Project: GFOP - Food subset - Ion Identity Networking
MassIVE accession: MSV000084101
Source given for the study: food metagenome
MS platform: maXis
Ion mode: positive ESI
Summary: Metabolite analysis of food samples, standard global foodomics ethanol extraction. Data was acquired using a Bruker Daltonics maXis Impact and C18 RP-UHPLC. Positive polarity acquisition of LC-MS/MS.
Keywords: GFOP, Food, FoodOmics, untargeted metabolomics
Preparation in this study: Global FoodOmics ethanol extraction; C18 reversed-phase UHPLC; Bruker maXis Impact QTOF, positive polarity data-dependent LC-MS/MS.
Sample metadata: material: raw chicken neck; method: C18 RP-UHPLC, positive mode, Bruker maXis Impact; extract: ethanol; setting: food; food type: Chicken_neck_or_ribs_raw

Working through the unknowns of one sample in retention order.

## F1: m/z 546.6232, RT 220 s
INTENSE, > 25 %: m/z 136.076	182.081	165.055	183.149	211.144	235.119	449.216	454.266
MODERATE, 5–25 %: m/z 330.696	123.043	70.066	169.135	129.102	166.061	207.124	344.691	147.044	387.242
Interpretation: Small ions: 136.076 C8H10NO+, 129.102 C6H13N2O+. Possible markers: 136.076 (tyrosine immonium).

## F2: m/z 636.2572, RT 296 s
INTENSE, > 25 %: m/z 308.091 [C10H18N3O6S+]	636.257 [C30H42N3O10S+ (precursor)]	283.169	179.048	177.033 [C5H9N2O3S+]	561.225
MODERATE, 5–25 %: m/z 507.218 [C25H35N2O7S+]	233.058	284.172	145.061 [C5H9N2O3+]	309.094	162.023 [C5H8NO3S+]	317.155 [C10H25N2O9+]	404.189 [C22H30NO4S+]	315.142 [C19H23O2S+]	562.231	306.077 [C18H12NO4+]	245.061 [C5H13N2O9+]
Interpretation: Tentative composition C30H42N3O10S+. Class: Carboxylic acids and derivatives.

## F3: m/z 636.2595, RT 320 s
INTENSE, > 25 %: m/z 283.170	179.050	177.034	561.227 [C28H37N2O8S+ (loss of C2H5NO2)]	636.259 [C30H42N3O10S+ (precursor)]	308.091 [C10H18N3O6S+]
MODERATE, 5–25 %: m/z 317.157 [C19H25O2S+]	284.174	145.060 [C5H9N2O3+]	233.058	231.042	315.142 [C19H23O2S+]	162.022 [C5H8NO3S+]	130.050 [C5H8NO3+]	507.218 [C25H35N2O7S+]	245.058	404.185 [C17H30N3O6S+]	562.228
Interpretation: Tentative composition C30H42N3O10S+. Class: Carboxylic acids and derivatives.

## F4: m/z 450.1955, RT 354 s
INTENSE, > 25 %: m/z 362.142 [C19H24NO4S+ (loss of C4H8O2)]	266.048 [C12H12NO4S+]	290.121 [C16H20NO2S+]	408.149 [C20H26NO6S+ (loss of C3H6)]	292.064 [C14H14NO4S+]	280.064 [C13H14NO4S+]	336.127 [C17H22NO4S+]
MODERATE, 5–25 %: m/z 363.145	240.032	361.136 [C19H23NO4S+•]	344.132 [C19H22NO3S+]	409.151	291.122	316.136	292.102	267.050	293.069	390.136
Interpretation: Tentative composition C23H32NO6S+.

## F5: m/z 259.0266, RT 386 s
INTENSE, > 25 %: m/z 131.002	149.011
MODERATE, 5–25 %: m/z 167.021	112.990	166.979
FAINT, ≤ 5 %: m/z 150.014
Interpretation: Likely metal adduct ion.

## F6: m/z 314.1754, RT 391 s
INTENSE, > 25 %: m/z 131.049 [C9H7O+]	169.066	149.059	141.071 [C11H9+]	227.071 [C14H11O3+ (loss of C5H13N)]	197.059 [C13H9O2+]	105.033 [C7H5O+]
MODERATE, 5–25 %: m/z 103.055 [C8H7+]	161.060 [C10H9O2+]	138.093	199.075 [C13H11O2+]	170.067	164.109	228.073	112.076 [C6H10NO+]	149.015	131.002	142.073
Interpretation: Ion formula C19H24NO3+; adduct and structure open. Class: Benzodioxoles. A better scan would help confirm this.

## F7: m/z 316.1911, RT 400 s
INTENSE, > 25 %: m/z 135.044 [C8H7O2+]
MODERATE, 5–25 %: m/z 149.061 [C9H9O2+]	112.075	316.191 [C19H26NO3+ (precursor)]	136.047	194.152	159.081 [C11H11O+]	168.137	105.033 [C7H5O+]
FAINT, ≤ 5 %: m/z 195.158	189.092	187.074	213.091	150.064	183.079
Interpretation: Tentative composition C19H26NO3+. This spectrum alone may not be enough to confirm it.

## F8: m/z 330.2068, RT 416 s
INTENSE, > 25 %: m/z 135.044 [C8H7O2+]
MODERATE, 5–25 %: m/z 149.059	330.204 [C20H28NO3+ (precursor)]	208.168	136.048
FAINT, ≤ 5 %: m/z 105.033 [C7H5O+]	140.988	140.102	131.002	177.006
Interpretation: Tentative composition C20H28NO3+. Another ion of the same compound would help confirm this.

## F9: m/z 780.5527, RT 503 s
INTENSE, > 25 %: m/z 184.073
MODERATE, 5–25 %: m/z 146.982 [C2H5NaO4P+]	780.553 [C42H80NNaO8P+ (precursor)]	721.477 [C39H71NaO8P+ (loss of C3H9N)]	597.487
FAINT, ≤ 5 %: m/z 723.493	575.506	185.078	598.489
Interpretation: Tentative composition C42H80NNaO8P+. Class: Glycerophospholipids.

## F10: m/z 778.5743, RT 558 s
INTENSE, > 25 %: m/z 184.073 [C5H15NO4P+]	387.289 [C25H39O3+]
MODERATE, 5–25 %: m/z 146.981	388.293	721.478	723.494	392.292 [C20H43NO4P+]
FAINT, ≤ 5 %: m/z 597.488	389.307 [C25H41O3+]	307.300 [C21H39O+]	637.553	599.506	86.096	598.491	778.573 [C45H81NO7P+ (precursor)]
Interpretation: Tentative composition C45H81NO7P+.

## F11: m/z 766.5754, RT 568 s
INTENSE, > 25 %: m/z 184.073 [C5H15NO4P+]
MODERATE, 5–25 %: m/z 629.551 [C41H73O4+]	625.520 [C41H69O4+]	627.536 [C41H71O4+]	185.076	626.525
FAINT, ≤ 5 %: m/z 186.079	630.558 [C37H77NO4P+]	628.534	164.008
Interpretation: Tentative composition C44H81NO7P+. Class: Glycerophospholipids.

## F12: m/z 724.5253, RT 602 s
INTENSE, > 25 %: m/z 339.290 [C21H39O3+]	337.274 [C21H37O3+]
MODERATE, 5–25 %: m/z 361.276 [C26H35N+•]	681.484 [C37H71NaO7P+ (loss of C2H5N)]	724.529 [C39H76NNaO7P+ (precursor)]	587.541	164.008 [C2H8NNaO4P+]	365.307 [C26H39N+•]	390.275 [C18H42NNaO4P+]	340.292	135.118 [C10H15+]	364.263 [C25H34NO+]	292.299	120.966	279.267 [C17H36NaO+]	392.289	184.072	679.475
Interpretation: Tentative composition C39H76NNaO7P+. Class: Glycerophospholipids.

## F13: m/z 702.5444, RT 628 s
INTENSE, > 25 %: m/z 339.290 [C21H39O3+]	264.268 [C18H34N+]	184.072 [C9H12O4+•]	340.294
MODERATE, 5–25 %: m/z 337.275 [C21H37O3+]	265.273	282.281	364.264 [C25H34NO+]	279.268 [C19H35O+]	561.528	520.510 [C34H66NO2+]	563.540 [C37H71O3+]	266.282	682.558	252.269 [C17H34N+]	121.100	683.561	308.296 [C20H38NO+]
Interpretation: Tentative composition C39H77NO7P+. Class: Glycerophospholipids.

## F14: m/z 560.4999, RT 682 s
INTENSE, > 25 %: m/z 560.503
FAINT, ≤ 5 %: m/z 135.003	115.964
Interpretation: Ion formula C34H67NNaO3+; adduct and structure open. Another ion of the same compound would help confirm this.

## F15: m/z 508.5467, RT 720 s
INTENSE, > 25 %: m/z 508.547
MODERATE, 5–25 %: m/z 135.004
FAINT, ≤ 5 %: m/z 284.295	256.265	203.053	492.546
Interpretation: Tentative composition C34H70NO+. A better scan would help confirm this.
